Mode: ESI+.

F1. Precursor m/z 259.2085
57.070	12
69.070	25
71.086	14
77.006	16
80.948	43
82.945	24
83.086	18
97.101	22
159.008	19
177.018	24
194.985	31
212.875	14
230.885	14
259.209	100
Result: Small ions: 97.101 C7H13+, 83.086 C6H11+, 71.086 C5H11+, 69.070 C5H9+, 57.070 C4H9+. Retention 356 s.

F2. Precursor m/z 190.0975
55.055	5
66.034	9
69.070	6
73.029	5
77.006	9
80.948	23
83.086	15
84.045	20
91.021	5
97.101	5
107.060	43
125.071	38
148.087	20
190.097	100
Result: Likely formula C10H11N3O ([M+H]+, ion C10H12N3O+). Retention 362 s.
Ranked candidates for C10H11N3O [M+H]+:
  16% Cc1cc(C)n2c(=O)cc(C)nc2n1 (in silico)
  84% other
Assigned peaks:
  190.097 C10H12N3O+ (precursor)
  148.087 C8H10N3+ loss of C2H2O
  125.071 C6H9N2O+ loss of C4H3N
  107.060 C6H7N2+ loss of C4H5NO
  84.045 C4H6NO+
  69.070 C5H9+
  66.034 C4H4N+
  55.055 C4H7+

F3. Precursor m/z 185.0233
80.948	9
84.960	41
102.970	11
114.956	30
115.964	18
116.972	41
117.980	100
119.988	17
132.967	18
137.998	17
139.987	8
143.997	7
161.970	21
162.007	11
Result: Likely inorganic or metal-containing ion. Retention 358 s.

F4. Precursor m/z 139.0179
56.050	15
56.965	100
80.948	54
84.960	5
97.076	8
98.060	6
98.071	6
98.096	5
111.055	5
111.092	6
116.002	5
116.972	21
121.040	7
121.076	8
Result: No confident match or formula. Retention 361 s.

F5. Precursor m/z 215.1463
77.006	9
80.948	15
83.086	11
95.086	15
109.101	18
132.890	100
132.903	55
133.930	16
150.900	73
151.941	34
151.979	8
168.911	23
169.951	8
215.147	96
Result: Ion formula probably C12H23OS+. This scan alone may not settle the call. Much of the strong signal is not assigned to this ion. Retention 359 s.

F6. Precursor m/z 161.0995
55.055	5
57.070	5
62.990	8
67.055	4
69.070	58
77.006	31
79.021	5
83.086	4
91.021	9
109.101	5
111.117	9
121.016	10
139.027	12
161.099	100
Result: Likely formula C8H16OS ([M+H]+, ion C8H17OS+). Retention 358 s.
Ranked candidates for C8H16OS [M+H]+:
  22% 1-sulfinyloctane, CCCCCCCC=S=O
  4% 3-butyl-1-oxido-2,3,4,5-tetrahydrothiophen-1-ium, CCCCC1CC[S+]([O-])C1
  4% 2,4,6-trimethylthiane 1-oxide, CC1CC(C)S(=O)C(C)C1
  70% other
Assigned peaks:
  161.099 C8H17OS+ (precursor)
  111.117 C8H15+ loss of H2OS
  109.101 C8H13+ loss of H4OS
  91.021 C3H7OS+ loss of C5H10
  83.086 C6H11+ loss of C2H6OS
  79.021 C2H7OS+ loss of C6H10
  77.006 C2H5OS+ loss of C6H12
  69.070 C5H9+ loss of C3H8OS
  67.055 C5H7+ loss of C3H10OS
  62.990 CH3OS+ loss of C7H14
  57.070 C4H9+
  55.055 C4H7+

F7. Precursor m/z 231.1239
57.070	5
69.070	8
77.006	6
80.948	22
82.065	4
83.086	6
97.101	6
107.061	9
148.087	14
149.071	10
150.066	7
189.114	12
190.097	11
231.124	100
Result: Ion formula probably C12H15N4O+. Retention 360 s.
Assigned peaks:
  231.124 C12H15N4O+ (precursor)
  190.097 C10H12N3O+ loss of C2H3N
  189.114 C10H13N4+ loss of C2H2O
  150.066 C7H8N3O+ loss of C5H7N
  149.071 C8H9N2O+ loss of C4H6N2
  148.087 C8H10N3+ loss of C4H5NO
  107.061 C6H7N2+
  83.086 C6H11+
  82.065 C5H8N+
  69.070 C5H9+
  57.070 C4H9+

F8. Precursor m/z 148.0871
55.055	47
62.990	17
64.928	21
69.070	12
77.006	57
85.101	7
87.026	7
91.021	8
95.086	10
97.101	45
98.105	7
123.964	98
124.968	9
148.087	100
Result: Ion formula probably C8H10N3+. This scan alone may not settle the call. Retention 358 s.

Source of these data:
Source given for the study: environmental samples
Instrument: Q Exactive
Preparation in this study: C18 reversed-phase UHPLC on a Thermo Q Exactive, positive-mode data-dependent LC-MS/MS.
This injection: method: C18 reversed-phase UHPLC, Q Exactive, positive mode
Study: EMP 500 Metabolomics
